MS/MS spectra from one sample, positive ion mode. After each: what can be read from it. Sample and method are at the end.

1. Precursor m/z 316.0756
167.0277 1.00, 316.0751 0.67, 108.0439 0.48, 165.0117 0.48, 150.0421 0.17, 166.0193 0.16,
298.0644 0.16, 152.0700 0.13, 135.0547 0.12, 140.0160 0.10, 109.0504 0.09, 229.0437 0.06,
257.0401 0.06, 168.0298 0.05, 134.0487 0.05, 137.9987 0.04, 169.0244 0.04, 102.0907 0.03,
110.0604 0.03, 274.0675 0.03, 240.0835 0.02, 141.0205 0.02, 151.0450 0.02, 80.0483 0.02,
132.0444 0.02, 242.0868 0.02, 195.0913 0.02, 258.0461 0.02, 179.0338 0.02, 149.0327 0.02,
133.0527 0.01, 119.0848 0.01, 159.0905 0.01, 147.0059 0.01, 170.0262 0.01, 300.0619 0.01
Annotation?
Ion C15H14N3O3S+, likely [M+H]+ of C15H13N3O3S; structure open. RT 2.9 min.
Peak formulas, by exact mass: m/z 108.0439 C6H6NO+; m/z 135.0547 C7H7N2O+ (C8H7NO2S lost); m/z 140.0160 C6H6NOS+ (C9H8N2O2 lost); m/z 150.0421 C7H6N2O2+•; m/z 152.0700 C8H10NO2+ (C7H4N2OS lost); m/z 165.0117 C7H5N2OS+ (C8H9NO2 lost); m/z 166.0193 C7H6N2OS+•; m/z 167.0277 C7H7N2OS+ (C8H7NO2 lost); m/z 229.0437 C12H9N2OS+ (C3H5NO2 lost); m/z 298.0644 C15H12N3O2S+ (H2O lost); m/z 316.0751 C15H14N3O3S+ (precursor)

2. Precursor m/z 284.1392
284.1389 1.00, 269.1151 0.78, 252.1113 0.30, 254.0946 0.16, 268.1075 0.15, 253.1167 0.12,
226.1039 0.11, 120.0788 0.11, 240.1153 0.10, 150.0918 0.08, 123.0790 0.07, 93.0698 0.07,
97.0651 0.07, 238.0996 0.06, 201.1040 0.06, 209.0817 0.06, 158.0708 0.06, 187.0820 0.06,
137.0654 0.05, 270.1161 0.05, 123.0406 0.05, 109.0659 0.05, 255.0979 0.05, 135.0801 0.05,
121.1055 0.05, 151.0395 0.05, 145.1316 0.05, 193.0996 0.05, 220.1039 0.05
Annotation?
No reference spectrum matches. Formula: undetermined. Precursor loses CH4O to 252.1113. Fragments with one fitting formula: 158.0708 C9H8N3+, 150.0918 C9H12NO+, 97.0651 C6H9O+, 93.0698 C7H9+. RT 3.2 min.

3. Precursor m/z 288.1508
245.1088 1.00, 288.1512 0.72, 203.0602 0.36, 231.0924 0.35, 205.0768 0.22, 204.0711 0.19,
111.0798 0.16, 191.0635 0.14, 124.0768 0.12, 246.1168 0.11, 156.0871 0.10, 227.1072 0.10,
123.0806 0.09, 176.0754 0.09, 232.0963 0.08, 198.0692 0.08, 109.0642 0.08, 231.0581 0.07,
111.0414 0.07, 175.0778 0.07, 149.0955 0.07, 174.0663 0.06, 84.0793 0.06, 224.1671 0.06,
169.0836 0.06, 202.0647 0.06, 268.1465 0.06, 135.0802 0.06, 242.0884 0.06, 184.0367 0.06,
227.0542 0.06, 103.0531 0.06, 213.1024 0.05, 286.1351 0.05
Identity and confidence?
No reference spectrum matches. Formula: undetermined. RT 3.5 min.

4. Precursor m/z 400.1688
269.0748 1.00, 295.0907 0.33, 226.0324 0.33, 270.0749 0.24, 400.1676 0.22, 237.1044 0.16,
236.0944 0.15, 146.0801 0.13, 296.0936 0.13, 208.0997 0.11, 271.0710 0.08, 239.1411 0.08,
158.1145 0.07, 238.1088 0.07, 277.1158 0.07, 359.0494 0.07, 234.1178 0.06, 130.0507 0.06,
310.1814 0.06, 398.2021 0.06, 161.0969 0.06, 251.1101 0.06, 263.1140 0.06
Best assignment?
[M+H]+ of C21H25N3O3S; best candidate, uncertain: 7-Hydroxy Quetiapine, OCCOCCN1CCN(C2=Nc3ccc(O)cc3Sc3ccccc32)CC1. Likely class: Benzothiazepines. RT 3.2 min.
Structure candidates for C21H25N3O3S [M+H]+, most likely first: 7-Hydroxy Quetiapine, OCCOCCN1CCN(C2=Nc3ccc(O)cc3Sc3ccccc32)CC1: 0.64; Quetiapine Sulfoxide, [O-][S+]1c2ccccc2N=C(N2CCN(CCOCCO)CC2)c2ccccc21: 0.06; OCCOCCN1CCN(C2=Nc3cc(O)ccc3Sc3ccccc32)CC1: 0.04; something else: 0.26
Peak formulas, by exact mass: m/z 130.0507 C5H8NO3+; m/z 161.0969 C11H13O+; m/z 208.0997 C8H18NO3S+ (C13H8N2 lost); m/z 226.0324 C13H8NOS+ (C8H18N2O2 lost); m/z 236.0944 C15H12N2O+•; m/z 237.1044 C12H17N2OS+ (C9H9NO2 lost); m/z 251.1101 C14H19O2S+ (C7H7N3O lost); m/z 269.0748 C15H13N2OS+ (C6H13NO2 lost); m/z 295.0907 C17H15N2OS+ (C4H11NO2 lost); m/z 400.1676 C21H26N3O3S+ (precursor)

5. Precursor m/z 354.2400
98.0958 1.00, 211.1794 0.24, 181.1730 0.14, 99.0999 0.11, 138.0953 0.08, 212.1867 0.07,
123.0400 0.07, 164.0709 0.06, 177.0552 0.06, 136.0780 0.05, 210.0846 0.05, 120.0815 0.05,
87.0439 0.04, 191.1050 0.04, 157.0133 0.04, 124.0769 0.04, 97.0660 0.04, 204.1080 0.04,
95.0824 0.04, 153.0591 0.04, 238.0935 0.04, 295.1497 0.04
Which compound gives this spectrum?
Tentative composition C18H32N3O4+. A better scan would help confirm this. RT 3.4 min.
Peak formulas, by exact mass: m/z 87.0439 C4H7O2+; m/z 98.0958 C6H12N+; m/z 120.0815 C8H10N+; m/z 164.0709 C9H10NO2+ (C9H22N2O2 lost); m/z 177.0552 C10H9O3+ (C8H23N3O lost); m/z 211.1794 C12H23N2O+ (C6H9NO3 lost)

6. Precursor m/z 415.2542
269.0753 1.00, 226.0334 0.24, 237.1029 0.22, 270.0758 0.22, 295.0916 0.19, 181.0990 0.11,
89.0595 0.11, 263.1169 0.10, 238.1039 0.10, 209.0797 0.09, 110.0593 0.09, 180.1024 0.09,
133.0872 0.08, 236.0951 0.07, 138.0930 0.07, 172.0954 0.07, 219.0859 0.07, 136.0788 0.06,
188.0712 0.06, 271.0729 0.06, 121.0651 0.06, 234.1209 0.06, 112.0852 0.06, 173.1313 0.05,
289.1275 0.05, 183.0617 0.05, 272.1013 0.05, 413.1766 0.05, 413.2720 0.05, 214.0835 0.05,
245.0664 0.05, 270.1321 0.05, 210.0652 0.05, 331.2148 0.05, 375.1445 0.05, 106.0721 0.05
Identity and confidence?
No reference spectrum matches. Formula: undetermined. Fragments with one fitting formula: 121.0651 C8H9O+, 89.0595 C4H9O2+. RT 3.5 min.

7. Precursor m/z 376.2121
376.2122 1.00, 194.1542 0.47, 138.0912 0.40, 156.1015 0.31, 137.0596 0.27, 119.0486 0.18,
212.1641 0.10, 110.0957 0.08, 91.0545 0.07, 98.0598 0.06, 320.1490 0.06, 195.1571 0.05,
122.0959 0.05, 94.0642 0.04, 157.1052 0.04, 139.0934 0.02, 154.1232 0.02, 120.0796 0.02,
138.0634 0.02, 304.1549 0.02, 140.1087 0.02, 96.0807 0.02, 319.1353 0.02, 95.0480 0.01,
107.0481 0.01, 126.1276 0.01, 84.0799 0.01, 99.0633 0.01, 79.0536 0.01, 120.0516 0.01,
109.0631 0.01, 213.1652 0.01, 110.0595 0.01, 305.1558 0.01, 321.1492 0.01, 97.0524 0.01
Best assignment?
Ion C21H30NO5+, likely [M]+ of C21H30NO5; structure open. Likely class: Hydroxy acids and derivatives. RT 3.2 min.
Peak formulas, by exact mass: m/z 91.0545 C7H7+; m/z 94.0642 C6H8N+; m/z 98.0598 C5H8NO+; m/z 110.0957 C7H12N+; m/z 119.0486 C8H7O+; m/z 122.0959 C8H12N+; m/z 138.0912 C8H12NO+; m/z 154.1232 C9H16NO+; m/z 156.1015 C8H14NO2+; m/z 194.1542 C12H20NO+ (C9H10O4 lost); m/z 212.1641 C12H22NO2+ (C9H8O3 lost); m/z 320.1490 C17H22NO5+ (C4H8 lost); m/z 376.2122 C21H30NO5+ (precursor)

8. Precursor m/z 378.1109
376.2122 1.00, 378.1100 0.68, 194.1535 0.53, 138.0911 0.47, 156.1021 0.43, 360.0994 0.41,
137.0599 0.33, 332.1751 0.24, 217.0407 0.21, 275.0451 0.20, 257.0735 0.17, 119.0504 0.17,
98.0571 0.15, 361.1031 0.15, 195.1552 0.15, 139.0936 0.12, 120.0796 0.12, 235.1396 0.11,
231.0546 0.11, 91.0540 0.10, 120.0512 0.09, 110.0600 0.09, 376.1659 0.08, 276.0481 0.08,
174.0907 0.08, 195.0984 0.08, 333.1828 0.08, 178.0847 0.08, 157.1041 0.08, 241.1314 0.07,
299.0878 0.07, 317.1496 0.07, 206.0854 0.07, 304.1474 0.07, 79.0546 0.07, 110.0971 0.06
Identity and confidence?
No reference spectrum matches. Formula: undetermined. Precursor loses H2O to 360.0994. Fragments with one fitting formula: 156.1021 C8H14NO2+, 138.0911 C8H12NO+, 110.0600 C6H8NO+, 91.0540 C7H7+, 79.0546 C6H7+. RT 3.6 min.

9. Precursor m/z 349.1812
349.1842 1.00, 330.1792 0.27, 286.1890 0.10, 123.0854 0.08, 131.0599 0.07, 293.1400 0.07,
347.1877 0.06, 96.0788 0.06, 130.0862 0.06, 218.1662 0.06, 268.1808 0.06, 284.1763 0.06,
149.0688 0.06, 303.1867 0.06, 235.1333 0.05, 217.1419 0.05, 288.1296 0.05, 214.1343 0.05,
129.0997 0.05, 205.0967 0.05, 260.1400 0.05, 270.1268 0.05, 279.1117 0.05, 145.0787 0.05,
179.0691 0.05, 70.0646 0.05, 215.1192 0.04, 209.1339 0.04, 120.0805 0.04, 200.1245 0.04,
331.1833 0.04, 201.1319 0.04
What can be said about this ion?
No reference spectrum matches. Formula: undetermined. Fragments with one fitting formula: 131.0599 C8H7N2+, 130.0862 C6H12NO2+, 120.0805 C8H10N+, 70.0646 C4H8N+. Often a marker: 120.0805 (phenylalanine immonium), 70.0646 (proline immonium); isomers are possible. RT 3.1 min.

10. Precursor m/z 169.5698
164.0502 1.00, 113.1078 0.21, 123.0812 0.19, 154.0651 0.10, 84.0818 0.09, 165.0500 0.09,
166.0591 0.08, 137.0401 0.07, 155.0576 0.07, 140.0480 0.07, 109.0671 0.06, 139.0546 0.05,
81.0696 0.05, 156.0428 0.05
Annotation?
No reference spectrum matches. Formula: undetermined. RT 3.2 min.

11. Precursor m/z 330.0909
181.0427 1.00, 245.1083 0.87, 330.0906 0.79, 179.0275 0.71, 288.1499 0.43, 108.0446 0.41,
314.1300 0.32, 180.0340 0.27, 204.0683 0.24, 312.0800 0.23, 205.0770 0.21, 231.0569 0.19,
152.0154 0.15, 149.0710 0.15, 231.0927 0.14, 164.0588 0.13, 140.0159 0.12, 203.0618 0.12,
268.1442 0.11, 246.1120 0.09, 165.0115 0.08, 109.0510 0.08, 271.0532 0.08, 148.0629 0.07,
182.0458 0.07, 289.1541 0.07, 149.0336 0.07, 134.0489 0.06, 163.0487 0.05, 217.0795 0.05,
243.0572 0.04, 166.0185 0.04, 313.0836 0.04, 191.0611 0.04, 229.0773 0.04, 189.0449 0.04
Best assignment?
Tentative composition C16H16N3O3S+. RT 3.6 min.

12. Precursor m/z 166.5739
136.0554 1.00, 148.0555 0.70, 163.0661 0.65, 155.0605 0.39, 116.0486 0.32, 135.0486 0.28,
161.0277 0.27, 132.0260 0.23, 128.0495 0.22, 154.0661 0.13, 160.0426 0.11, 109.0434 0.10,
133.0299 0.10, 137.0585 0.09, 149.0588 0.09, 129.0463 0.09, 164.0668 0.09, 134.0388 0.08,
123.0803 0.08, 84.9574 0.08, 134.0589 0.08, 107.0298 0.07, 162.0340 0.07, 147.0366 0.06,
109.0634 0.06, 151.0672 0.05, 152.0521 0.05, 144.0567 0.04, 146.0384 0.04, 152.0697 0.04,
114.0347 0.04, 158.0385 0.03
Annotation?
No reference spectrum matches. Formula: undetermined. RT 3.5 min.

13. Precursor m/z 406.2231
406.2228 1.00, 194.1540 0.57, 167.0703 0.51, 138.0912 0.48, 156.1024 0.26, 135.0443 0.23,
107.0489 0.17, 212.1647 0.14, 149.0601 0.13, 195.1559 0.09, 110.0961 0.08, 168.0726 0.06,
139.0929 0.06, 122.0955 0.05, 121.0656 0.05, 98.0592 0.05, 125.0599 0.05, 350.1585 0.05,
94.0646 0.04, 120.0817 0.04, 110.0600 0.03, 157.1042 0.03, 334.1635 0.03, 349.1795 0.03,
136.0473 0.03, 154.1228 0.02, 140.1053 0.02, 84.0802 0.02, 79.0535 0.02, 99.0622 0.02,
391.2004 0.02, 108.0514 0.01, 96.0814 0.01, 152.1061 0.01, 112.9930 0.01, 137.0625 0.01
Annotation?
Tentative composition C22H32NO6+. RT 3.4 min.
Peak formulas, by exact mass: m/z 94.0646 C6H8N+; m/z 98.0592 C5H8NO+; m/z 107.0489 C7H7O+; m/z 110.0600 C6H8NO+; m/z 110.0961 C7H12N+; m/z 121.0656 C8H9O+; m/z 122.0955 C8H12N+; m/z 125.0599 C7H9O2+; m/z 135.0443 C8H7O2+; m/z 138.0912 C8H12NO+; m/z 149.0601 C9H9O2+; m/z 154.1228 C9H16NO+; m/z 156.1024 C8H14NO2+; m/z 167.0703 C9H11O3+; m/z 194.1540 C12H20NO+; m/z 212.1647 C12H22NO2+ (C10H10O4 lost); m/z 334.1635 C18H24NO5+ (C4H8O lost); m/z 350.1585 C18H24NO6+ (C4H8 lost); m/z 406.2228 C22H32NO6+ (precursor)

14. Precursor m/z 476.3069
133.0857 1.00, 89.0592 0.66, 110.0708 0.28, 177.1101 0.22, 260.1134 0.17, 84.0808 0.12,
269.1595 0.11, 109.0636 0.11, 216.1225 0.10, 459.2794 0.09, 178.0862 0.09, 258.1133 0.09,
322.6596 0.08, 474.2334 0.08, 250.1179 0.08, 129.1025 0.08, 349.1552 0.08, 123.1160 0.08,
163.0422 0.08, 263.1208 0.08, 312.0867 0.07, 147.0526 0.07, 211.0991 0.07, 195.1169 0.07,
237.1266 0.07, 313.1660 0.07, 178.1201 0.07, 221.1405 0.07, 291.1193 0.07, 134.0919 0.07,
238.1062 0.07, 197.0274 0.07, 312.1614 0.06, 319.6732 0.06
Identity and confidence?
Likely decaethylene glycol, OCCOCCOCCOCCOCCOCCOCCOCCOCCOCCO (C20H42O11, [M+NH4]+). Likely class: Organooxygen compounds. RT 3.6 min.
Structure candidates for C20H42O11 [M+NH4]+, most likely first: decaethylene glycol, OCCOCCOCCOCCOCCOCCOCCOCCOCCOCCO: 0.85; something else: 0.15
Peak formulas, by exact mass: m/z 89.0592 C4H9O2+; m/z 123.1160 C9H15+; m/z 133.0857 C6H13O3+; m/z 178.0862 C10H12NO2+; m/z 195.1169 C15H15+; m/z 216.1225 C10H18NO4+; m/z 237.1266 C17H17O+; m/z 260.1134 C11H18NO6+; m/z 269.1595 C11H25O7+; m/z 459.2794 C20H43O11+ (NH3 lost)

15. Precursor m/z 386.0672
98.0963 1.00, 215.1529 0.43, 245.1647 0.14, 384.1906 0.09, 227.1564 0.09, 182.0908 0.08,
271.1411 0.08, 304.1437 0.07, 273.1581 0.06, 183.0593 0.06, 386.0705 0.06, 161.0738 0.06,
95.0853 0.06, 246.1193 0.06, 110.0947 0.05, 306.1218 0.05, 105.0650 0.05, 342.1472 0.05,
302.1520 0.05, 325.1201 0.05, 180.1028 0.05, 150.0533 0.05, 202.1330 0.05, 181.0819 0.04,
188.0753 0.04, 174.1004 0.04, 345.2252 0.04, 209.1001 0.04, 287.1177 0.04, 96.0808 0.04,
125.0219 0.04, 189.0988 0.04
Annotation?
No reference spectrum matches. Formula: undetermined. Fragments with one fitting formula: 98.0963 C6H12N+, 95.0853 C7H11+. RT 3.7 min.

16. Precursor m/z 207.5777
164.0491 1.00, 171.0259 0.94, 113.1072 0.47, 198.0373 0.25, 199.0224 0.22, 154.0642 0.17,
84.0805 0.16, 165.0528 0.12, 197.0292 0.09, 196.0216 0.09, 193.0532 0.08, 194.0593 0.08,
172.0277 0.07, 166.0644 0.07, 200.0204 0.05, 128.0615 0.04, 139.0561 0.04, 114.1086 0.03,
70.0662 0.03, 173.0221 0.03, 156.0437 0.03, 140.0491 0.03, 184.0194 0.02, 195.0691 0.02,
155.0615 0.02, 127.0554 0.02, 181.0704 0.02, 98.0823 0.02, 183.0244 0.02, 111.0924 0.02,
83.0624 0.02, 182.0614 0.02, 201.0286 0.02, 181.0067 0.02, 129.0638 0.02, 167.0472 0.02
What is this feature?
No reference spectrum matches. Formula: undetermined. RT 3.2 min.

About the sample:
Source given for the study: Homo sapiens
MS platform: maXis
Study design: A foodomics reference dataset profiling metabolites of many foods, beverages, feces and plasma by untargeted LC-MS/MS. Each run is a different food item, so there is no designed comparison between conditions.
Extract: ethanol
Method: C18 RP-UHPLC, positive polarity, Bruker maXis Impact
Dataset: CIAO C18-LC-MS/MS Positive Polarity
Tags: fecal, plasma, food
Accession: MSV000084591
